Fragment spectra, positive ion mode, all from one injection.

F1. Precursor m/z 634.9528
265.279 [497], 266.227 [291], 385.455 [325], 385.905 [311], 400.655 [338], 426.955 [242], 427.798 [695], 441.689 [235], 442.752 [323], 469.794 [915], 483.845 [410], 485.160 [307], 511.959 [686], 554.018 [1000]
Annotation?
Likely inorganic or metal-containing ion. Retention time: 35.4 min.

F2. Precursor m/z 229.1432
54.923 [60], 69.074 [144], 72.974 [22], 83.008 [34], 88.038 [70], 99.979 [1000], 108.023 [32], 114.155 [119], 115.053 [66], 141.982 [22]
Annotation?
Ion formula probably C12H21O4+. This ion alone may not settle the call. Retention time: 35.4 min.

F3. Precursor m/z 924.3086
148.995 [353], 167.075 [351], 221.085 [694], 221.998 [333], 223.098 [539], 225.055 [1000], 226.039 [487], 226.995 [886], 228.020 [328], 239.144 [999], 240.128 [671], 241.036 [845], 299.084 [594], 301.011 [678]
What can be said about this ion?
Likely siloxane background ion. This scan alone may not settle the call. Retention time: 35.4 min.

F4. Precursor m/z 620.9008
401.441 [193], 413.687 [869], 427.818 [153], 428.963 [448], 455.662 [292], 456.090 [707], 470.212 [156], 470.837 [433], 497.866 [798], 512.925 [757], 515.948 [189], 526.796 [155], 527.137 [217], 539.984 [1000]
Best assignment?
Likely inorganic or metal-containing ion. Retention time: 35.4 min.

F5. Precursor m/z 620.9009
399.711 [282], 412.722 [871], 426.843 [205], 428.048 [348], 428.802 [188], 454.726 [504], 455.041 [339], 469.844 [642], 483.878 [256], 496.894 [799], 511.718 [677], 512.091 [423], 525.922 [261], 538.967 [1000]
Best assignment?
Likely inorganic or metal-containing ion. Retention time: 35.4 min.

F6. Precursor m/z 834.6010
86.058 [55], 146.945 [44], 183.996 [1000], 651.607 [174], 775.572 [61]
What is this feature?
Ion formula probably C48H85NO8P+. This scan alone may not settle the call. Retention time: 35.4 min.

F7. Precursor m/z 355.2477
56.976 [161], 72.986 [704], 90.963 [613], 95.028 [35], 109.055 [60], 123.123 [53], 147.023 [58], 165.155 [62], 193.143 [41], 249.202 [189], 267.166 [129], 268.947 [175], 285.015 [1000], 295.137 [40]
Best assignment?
Likely siloxane background ion. This scan alone may not settle the call. Retention time: 35.4 min.

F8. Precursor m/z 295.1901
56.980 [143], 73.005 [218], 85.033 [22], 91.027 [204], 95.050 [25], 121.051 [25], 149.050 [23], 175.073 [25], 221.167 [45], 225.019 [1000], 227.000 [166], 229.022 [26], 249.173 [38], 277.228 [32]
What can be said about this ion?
Likely siloxane background ion. This scan alone may not settle the call. Retention time: 35.4 min.

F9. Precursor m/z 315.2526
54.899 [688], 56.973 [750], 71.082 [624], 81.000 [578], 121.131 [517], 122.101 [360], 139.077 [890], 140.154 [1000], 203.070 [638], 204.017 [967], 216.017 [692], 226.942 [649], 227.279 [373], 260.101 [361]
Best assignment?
Ion formula probably C18H35O4+. This scan alone may not settle the call. Much of the strong signal is not assigned to this ion. Retention time: 35.4 min.

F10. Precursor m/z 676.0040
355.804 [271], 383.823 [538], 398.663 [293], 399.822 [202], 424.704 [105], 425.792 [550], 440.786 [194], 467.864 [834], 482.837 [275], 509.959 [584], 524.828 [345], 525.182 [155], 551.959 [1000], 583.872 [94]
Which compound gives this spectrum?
Likely inorganic or metal-containing ion. Retention time: 35.4 min.

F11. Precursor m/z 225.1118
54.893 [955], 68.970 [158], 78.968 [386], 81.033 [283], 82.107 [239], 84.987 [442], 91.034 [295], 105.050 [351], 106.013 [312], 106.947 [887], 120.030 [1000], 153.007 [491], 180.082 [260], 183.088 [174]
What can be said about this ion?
Ion formula probably C12H17O4+. This scan alone may not settle the call. Much of the strong signal is not assigned to this ion. Retention time: 35.4 min.

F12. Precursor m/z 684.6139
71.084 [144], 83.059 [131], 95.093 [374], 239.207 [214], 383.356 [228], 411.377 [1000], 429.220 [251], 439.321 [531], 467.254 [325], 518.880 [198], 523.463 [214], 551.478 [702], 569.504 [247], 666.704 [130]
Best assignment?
Ion formula probably C41H82NO6+. Much of the strong signal is not assigned to this ion. Retention time: 35.4 min.

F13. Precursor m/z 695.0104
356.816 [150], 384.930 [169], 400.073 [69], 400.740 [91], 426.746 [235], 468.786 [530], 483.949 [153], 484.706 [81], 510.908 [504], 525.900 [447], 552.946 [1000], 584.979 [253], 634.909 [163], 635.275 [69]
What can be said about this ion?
Likely inorganic or metal-containing ion. Retention time: 35.4 min.

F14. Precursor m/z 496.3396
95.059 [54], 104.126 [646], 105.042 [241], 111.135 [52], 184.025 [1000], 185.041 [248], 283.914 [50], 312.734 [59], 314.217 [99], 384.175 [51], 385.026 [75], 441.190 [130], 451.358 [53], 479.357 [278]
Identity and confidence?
Ion formula C24H51NO7P+; adduct and structure open. This scan alone may not settle the call. Much of the strong signal is not assigned to this ion. Retention time: 35.4 min.

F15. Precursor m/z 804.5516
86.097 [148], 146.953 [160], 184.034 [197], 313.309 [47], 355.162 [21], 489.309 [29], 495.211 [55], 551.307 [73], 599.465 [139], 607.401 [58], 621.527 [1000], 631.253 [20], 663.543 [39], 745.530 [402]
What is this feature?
Ion formula C44H80NNaO8P+; adduct and structure open. This scan alone may not settle the call. Retention time: 35.4 min.

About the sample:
Organism: Homo sapiens
Acquired on: Orbitrap Eclipse
Sample: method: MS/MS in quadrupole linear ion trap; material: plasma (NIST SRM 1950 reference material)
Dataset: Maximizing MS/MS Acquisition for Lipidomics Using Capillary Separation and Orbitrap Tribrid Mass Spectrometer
